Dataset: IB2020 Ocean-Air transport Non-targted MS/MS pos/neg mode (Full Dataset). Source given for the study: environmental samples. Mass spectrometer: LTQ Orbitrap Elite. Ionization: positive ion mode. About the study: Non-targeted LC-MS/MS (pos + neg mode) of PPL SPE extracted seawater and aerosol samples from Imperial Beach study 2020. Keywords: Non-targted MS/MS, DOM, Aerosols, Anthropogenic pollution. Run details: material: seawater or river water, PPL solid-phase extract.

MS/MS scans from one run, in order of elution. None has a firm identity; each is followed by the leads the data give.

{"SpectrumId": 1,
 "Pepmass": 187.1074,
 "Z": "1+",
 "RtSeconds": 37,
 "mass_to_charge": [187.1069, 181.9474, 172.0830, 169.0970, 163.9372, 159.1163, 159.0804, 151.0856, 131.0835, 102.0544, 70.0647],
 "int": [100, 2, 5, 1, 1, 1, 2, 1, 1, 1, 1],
 "label": ["C8H15N2O3+ (precursor)", "", "", "C8H13N2O2+", "", "", "", "C8H11N2O+", "", "C4H8NO2+", "C4H8N+"]}
Interpretation: Ion C8H15N2O3+, likely [M+H]+ of C8H14N2O3; structure open.
Structure candidates for C8H14N2O3 [M+H]+, most likely first: COC1=C(N)CC(O)(CO)CC1=N (20%); CC12CNCC(=O)N1C(CO)CO2 (4%); something else (76%)

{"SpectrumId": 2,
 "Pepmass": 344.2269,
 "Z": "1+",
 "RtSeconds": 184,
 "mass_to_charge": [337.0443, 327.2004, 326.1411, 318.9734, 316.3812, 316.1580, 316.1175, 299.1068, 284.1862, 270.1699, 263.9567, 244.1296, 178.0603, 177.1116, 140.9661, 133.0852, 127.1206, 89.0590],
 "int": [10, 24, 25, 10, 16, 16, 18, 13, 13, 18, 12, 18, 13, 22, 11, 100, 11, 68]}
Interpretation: [M+NH4]+ of C14H30O8; best candidate, uncertain: heptaethylene glycol, OCCOCCOCCOCCOCCOCCOCCO.

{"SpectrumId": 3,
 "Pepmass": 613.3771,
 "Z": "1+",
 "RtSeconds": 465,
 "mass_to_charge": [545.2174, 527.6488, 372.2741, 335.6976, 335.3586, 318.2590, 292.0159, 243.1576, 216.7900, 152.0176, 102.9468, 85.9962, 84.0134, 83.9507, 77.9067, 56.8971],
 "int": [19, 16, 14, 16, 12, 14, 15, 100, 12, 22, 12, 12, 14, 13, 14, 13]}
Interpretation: Tentative composition C29H57O13+. Another ion of the same compound would help confirm this.

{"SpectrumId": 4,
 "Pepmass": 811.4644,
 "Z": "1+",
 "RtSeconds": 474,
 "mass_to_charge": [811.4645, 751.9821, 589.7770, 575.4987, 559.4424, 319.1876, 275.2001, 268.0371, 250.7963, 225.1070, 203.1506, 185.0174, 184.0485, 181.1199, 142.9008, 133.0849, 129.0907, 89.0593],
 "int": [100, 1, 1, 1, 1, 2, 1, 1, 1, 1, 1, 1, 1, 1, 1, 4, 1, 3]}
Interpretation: Low-mass fragments fit 133.0849 C6H13O3+, 129.0907 C7H13O2+, 89.0593 C4H9O2+. Possible markers: 133.0849 (polyethylene glycol unit), 89.0593 (polyethylene glycol unit). No formula scored well. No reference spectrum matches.

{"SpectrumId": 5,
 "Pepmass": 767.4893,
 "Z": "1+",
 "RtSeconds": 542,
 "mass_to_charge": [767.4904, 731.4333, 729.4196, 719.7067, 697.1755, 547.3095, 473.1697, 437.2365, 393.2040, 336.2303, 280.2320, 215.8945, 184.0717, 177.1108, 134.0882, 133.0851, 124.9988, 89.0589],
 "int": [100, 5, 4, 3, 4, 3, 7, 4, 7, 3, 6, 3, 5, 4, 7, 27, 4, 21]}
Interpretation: Low-mass fragments fit 133.0851 C6H13O3+, 89.0589 C4H9O2+. Possible markers: 133.0851 (polyethylene glycol unit), 89.0589 (polyethylene glycol unit). No formula scored well. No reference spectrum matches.

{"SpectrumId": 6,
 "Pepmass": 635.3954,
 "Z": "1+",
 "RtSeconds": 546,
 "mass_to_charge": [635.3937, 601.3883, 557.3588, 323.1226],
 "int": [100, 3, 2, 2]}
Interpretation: Tentative composition C30H60NaO12+. Another ion of the same compound would help confirm this.

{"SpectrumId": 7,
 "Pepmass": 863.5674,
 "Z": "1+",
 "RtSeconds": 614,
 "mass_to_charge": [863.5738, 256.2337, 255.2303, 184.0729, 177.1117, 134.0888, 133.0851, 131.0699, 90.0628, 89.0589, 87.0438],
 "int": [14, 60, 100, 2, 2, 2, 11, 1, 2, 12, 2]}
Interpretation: Low-mass fragments fit 133.0851 C6H13O3+, 89.0589 C4H9O2+. No formula scored well. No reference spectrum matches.

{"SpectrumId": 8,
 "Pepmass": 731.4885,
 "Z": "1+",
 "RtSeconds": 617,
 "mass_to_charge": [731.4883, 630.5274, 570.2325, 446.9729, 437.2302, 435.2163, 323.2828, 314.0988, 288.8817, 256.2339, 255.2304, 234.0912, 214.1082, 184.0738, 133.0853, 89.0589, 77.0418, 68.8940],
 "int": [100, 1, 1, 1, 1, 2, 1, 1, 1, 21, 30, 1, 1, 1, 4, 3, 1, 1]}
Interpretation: Low-mass fragments fit 133.0853 C6H13O3+, 89.0589 C4H9O2+. No formula scored well. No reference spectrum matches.

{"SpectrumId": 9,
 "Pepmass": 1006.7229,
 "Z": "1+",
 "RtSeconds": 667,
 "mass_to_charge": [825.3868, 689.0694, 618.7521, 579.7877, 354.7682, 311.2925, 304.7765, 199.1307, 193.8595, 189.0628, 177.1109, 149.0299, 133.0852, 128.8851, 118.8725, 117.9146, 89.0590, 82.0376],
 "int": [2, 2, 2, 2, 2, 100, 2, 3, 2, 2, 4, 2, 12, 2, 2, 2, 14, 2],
 "label": ["", "", "", "", "", "C20H39O2+", "", "", "", "", "C8H17O4+", "", "C6H13O3+", "", "", "", "C4H9O2+", ""]}
Interpretation: Ion C50H104NO18+, likely [M+NH4]+ of C50H100O18; structure open.
Structure candidates for C50H100O18 [M+NH4]+, most likely first: CCCCCCCCCCCCCCCCCC(=O)OCCOCCOCCOCCOCCOCCOCCOCCOCCOCCOCCOCCOCCOCCOCCOCCO (in silico) (21%); something else (79%)

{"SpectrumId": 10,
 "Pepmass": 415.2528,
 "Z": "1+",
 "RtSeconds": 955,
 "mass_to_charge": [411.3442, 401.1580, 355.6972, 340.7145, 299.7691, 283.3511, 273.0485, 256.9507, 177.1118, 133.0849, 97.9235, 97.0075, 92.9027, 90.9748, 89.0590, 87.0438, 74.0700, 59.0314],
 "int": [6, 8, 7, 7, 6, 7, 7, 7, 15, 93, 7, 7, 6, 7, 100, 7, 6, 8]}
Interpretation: Low-mass fragments fit 133.0849 C6H13O3+, 89.0590 C4H9O2+, 87.0438 C4H7O2+. Possible markers: 133.0849 (polyethylene glycol unit), 89.0590 (polyethylene glycol unit). Ranked ion formulas (unconfirmed): C18H39O10+ (34% of fragment height). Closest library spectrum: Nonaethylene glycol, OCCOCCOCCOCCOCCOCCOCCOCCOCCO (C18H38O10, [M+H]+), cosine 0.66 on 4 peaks; too weak to name it.
